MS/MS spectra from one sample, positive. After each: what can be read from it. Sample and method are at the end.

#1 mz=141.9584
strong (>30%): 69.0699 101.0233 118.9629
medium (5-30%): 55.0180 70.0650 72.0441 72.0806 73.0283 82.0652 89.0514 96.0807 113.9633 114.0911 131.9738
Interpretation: Likely inorganic or metal-containing ion. This scan alone may not settle the call. It comes off at 14.8 min.

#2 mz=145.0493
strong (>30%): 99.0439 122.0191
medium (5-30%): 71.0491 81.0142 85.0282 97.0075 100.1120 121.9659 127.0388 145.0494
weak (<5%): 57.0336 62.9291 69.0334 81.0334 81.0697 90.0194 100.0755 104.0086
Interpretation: Ion formula C6H9O4+; adduct and structure open. It comes off at 14.8 min.

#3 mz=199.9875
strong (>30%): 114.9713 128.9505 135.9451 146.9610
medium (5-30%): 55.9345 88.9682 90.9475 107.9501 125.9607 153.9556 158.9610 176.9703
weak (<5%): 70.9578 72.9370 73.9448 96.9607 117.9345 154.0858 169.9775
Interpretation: Likely inorganic or metal-containing ion. It comes off at 14.8 min.

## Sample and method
Source: Nicotiana benthamiana
Acquired on: Q Exactive
Genotype: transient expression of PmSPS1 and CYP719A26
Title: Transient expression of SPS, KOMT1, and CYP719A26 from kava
Keywords: PmCYP719A26, kava
